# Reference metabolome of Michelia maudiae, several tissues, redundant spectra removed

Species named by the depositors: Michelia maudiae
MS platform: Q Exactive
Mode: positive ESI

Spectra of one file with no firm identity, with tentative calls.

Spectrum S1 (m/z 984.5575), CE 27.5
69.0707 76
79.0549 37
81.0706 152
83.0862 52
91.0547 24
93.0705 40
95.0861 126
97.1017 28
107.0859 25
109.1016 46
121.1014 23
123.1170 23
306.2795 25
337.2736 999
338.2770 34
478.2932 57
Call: Small ions: 95.0861 C7H11+, 83.0862 C6H11+, 81.0706 C6H9+.

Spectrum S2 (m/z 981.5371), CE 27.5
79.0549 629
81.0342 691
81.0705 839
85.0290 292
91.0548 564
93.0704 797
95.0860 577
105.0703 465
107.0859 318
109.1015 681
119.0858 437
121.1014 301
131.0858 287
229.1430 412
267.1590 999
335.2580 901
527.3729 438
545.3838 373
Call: Small ions: 131.0858 C10H11+, 121.1014 C9H13+, 119.0858 C9H11+, 109.1015 C8H13+, 107.0859 C8H11+, 105.0703 C8H9+, 95.0860 C7H11+, 93.0704 C7H9+, 91.0548 C7H7+, 85.0290 C4H5O2+, 81.0705 C6H9+, 81.0342 C5H5O+, 79.0549 C6H7+. Possible markers: 91.0548 (benzyl or tropylium).

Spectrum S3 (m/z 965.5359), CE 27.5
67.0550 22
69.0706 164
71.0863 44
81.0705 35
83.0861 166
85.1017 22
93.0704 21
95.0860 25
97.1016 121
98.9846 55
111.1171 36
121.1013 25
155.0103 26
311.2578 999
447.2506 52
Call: Ion formula probably C44H87O18P2+. Confidence 0.69.
Peak formulas, by exact mass: 69.0706: C5H9+; 71.0863: C5H11+; 83.0861: C6H11+; 97.1016: C7H13+; 98.9846: H4O4P+; 311.2578: C19H35O3+; 447.2506: C22H40O7P+

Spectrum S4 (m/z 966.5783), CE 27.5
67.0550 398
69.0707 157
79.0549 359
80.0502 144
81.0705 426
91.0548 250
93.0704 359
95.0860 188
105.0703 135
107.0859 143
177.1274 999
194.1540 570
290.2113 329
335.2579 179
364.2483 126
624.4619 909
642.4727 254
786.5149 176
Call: Ion formula probably C51H84NO16+. Confidence 0.53.
Peak formulas, by exact mass: 67.0550: C5H7+; 69.0707: C5H9+; 79.0549: C6H7+; 81.0705: C6H9+; 91.0548: C7H7+; 93.0704: C7H9+; 95.0860: C7H11+; 105.0703: C8H9+; 107.0859: C8H11+; 177.1274: C12H17O+; 194.1540: C12H20NO+; 290.2113: C18H28NO2+; 335.2579: C21H35O3+; 364.2483: C21H34NO4+; 624.4619: C39H62NO5+; 642.4727: C39H64NO6+; 786.5149: C45H72NO10+ (loss of C6H12O6)

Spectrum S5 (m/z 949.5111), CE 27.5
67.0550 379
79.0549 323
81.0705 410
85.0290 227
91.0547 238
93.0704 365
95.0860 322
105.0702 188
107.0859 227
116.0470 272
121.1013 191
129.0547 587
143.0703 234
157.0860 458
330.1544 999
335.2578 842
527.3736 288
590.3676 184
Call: Small ions: 157.0860 C8H13O3+, 143.0703 C7H11O3+, 129.0547 C6H9O3+, 121.1013 C9H13+, 107.0859 C8H11+, 105.0702 C8H9+, 95.0860 C7H11+, 93.0704 C7H9+, 91.0547 C7H7+, 85.0290 C4H5O2+, 81.0705 C6H9+, 79.0549 C6H7+. Possible markers: 91.0547 (benzyl or tropylium).

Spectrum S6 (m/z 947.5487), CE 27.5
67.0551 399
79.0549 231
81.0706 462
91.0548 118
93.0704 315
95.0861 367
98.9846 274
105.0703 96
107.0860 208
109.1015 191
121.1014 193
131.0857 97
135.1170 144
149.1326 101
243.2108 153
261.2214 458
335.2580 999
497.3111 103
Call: Small ions: 149.1326 C11H17+, 135.1170 C10H15+, 131.0857 C10H11+, 121.1014 C9H13+, 109.1015 C8H13+, 107.0860 C8H11+, 105.0703 C8H9+, 95.0861 C7H11+, 93.0704 C7H9+, 91.0548 C7H7+, 81.0706 C6H9+, 79.0549 C6H7+.

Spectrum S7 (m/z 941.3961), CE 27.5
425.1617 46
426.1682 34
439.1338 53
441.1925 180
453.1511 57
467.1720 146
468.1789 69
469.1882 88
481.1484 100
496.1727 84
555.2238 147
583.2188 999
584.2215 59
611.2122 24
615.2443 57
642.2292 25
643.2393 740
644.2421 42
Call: Ion formula probably C52H61O16+. Confidence 0.53.
Peak formulas, by exact mass: 439.1338: C31H19O3+; 441.1925: C25H29O7+; 467.1720: C26H27O8+; 481.1484: C26H25O9+; 555.2238: C30H35O10+; 583.2188: C31H35O11+; 615.2443: C32H39O12+; 643.2393: C33H39O13+

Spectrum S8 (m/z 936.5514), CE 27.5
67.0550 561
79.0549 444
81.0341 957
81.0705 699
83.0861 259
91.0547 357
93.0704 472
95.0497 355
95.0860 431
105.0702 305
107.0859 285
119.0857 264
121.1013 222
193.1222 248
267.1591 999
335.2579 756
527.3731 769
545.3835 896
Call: Small ions: 121.1013 C9H13+, 119.0857 C9H11+, 107.0859 C8H11+, 105.0702 C8H9+, 95.0860 C7H11+, 95.0497 C6H7O+, 93.0704 C7H9+, 91.0547 C7H7+, 83.0861 C6H11+, 81.0705 C6H9+, 81.0341 C5H5O+, 79.0549 C6H7+. Possible markers: 91.0547 (benzyl or tropylium). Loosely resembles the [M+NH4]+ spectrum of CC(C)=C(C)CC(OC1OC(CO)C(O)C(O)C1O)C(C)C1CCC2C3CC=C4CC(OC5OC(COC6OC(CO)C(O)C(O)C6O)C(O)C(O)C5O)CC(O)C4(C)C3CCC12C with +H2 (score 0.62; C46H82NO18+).

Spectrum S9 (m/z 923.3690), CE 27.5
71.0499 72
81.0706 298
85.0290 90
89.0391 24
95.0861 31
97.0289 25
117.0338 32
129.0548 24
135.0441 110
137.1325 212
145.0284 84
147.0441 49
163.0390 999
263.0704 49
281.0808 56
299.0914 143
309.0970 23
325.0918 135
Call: Small ions: 137.1325 C10H17+, 85.0290 C4H5O2+, 81.0706 C6H9+.

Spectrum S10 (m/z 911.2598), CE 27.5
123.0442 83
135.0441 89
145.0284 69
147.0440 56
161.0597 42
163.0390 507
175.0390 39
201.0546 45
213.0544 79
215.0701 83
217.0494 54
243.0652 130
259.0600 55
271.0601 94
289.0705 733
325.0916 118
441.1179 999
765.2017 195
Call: C44H47O21+; most likely C44H46O21 as [M+H]+. No structure assigned. Confidence 0.70.
Peak formulas, by exact mass: 123.0442: C7H7O2+; 135.0441: C8H7O2+; 145.0284: C9H5O2+; 147.0440: C9H7O2+; 161.0597: C10H9O2+; 163.0390: C9H7O3+; 201.0546: C12H9O3+; 213.0544: C13H9O3+; 215.0701: C13H11O3+; 217.0494: C12H9O4+; 243.0652: C14H11O4+; 259.0600: C14H11O5+; 271.0601: C15H11O5+; 289.0705: C15H13O6+; 325.0916: C15H17O8+; 441.1179: C23H21O9+; 765.2017: C38H37O17+ (loss of C6H10O4)

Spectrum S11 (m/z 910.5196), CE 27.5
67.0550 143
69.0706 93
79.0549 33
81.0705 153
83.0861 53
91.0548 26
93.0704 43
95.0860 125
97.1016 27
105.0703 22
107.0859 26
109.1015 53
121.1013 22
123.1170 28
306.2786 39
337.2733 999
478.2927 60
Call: Small ions: 109.1015 C8H13+, 95.0860 C7H11+, 83.0861 C6H11+, 81.0705 C6H9+.

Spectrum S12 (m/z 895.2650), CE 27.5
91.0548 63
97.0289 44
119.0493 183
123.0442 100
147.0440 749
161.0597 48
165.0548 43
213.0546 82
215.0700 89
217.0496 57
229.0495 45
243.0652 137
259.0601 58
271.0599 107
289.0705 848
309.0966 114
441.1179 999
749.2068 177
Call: Ion formula probably C44H47O20+. Confidence 0.57.
Peak formulas, by exact mass: 91.0548: C7H7+; 97.0289: C5H5O2+; 119.0493: C8H7O+; 123.0442: C7H7O2+; 147.0440: C9H7O2+; 161.0597: C10H9O2+; 165.0548: C9H9O3+; 213.0546: C13H9O3+; 215.0700: C13H11O3+; 217.0496: C12H9O4+; 229.0495: C13H9O4+; 243.0652: C14H11O4+; 259.0601: C14H11O5+; 271.0599: C15H11O5+; 289.0705: C15H13O6+; 309.0966: C15H17O7+; 441.1179: C23H21O9+; 749.2068: C38H37O16+ (loss of C6H10O4)

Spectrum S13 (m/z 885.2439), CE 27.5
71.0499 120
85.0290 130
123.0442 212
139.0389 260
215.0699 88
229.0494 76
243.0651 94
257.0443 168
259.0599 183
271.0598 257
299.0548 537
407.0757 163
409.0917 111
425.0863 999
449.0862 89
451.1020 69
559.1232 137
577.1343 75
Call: C42H45O21+; most likely C42H44O21 as [M+H]+. No structure assigned. Likely class: Flavonoids. Confidence 0.84.
Peak formulas, by exact mass: 71.0499: C4H7O+; 85.0290: C4H5O2+; 123.0442: C7H7O2+; 139.0389: C7H7O3+; 215.0699: C13H11O3+; 229.0494: C13H9O4+; 243.0651: C14H11O4+; 257.0443: C14H9O5+; 259.0599: C14H11O5+; 271.0598: C15H11O5+; 299.0548: C16H11O6+; 407.0757: C22H15O8+; 409.0917: C22H17O8+; 425.0863: C22H17O9+; 449.0862: C24H17O9+; 451.1020: C24H19O9+; 559.1232: C30H23O11+; 577.1343: C30H25O12+

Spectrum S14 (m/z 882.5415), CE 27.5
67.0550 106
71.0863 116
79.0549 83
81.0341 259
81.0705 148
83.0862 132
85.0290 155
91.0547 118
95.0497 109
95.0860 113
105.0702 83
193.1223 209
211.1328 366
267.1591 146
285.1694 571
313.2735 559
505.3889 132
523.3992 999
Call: C43H80NO17+; most likely C43H76O17 as [M+NH4]+. No structure assigned. Confidence 0.81.
Peak formulas, by exact mass: 67.0550: C5H7+; 71.0863: C5H11+; 79.0549: C6H7+; 81.0341: C5H5O+; 81.0705: C6H9+; 83.0862: C6H11+; 85.0290: C4H5O2+; 91.0547: C7H7+; 95.0497: C6H7O+; 95.0860: C7H11+; 105.0702: C8H9+; 193.1223: C12H17O2+; 211.1328: C12H19O3+; 267.1591: C15H23O4+; 285.1694: C15H25O5+; 313.2735: C19H37O3+; 505.3889: C31H53O5+; 523.3992: C31H55O6+

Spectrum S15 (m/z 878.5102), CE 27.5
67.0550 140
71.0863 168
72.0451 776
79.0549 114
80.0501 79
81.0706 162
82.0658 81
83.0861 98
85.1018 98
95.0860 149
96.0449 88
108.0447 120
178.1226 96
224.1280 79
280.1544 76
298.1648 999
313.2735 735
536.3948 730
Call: Small ions: 108.0447 C6H6NO+, 96.0449 C5H6NO+, 95.0860 C7H11+, 85.1018 C6H13+, 83.0861 C6H11+, 82.0658 C5H8N+, 81.0706 C6H9+, 80.0501 C5H6N+, 79.0549 C6H7+.
